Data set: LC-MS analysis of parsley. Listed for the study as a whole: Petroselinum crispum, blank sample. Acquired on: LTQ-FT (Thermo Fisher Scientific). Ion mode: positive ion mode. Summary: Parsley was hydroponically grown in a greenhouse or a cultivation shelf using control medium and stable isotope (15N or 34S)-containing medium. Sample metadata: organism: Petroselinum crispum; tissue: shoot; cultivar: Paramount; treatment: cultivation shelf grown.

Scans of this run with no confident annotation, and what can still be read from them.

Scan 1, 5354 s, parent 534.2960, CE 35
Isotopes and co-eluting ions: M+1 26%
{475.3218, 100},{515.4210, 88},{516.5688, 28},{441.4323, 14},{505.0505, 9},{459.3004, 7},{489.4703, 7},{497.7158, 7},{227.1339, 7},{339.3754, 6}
Tentative composition C24H50KNO7P+. Another ion of the same compound would help confirm this. Some main peaks are unassigned, so the spectrum may be mixed.

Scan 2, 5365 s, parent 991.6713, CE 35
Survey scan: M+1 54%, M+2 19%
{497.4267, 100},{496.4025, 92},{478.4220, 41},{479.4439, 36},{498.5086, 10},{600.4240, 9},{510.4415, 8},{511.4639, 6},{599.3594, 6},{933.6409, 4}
A weak lead: LPC 16:0, C24H50NO7P, [2M+H]+. Another ion of the same compound would help confirm this.
Peak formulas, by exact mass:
  479.4439 C31H59O3+
  599.3594 C27H57N2O8P2+
  600.4240 C29H63NO9P+

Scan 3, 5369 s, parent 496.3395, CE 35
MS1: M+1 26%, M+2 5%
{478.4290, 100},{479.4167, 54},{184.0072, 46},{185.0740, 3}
Tentative composition C24H51NO7P+. Some main peaks are unassigned, so the spectrum may be mixed.
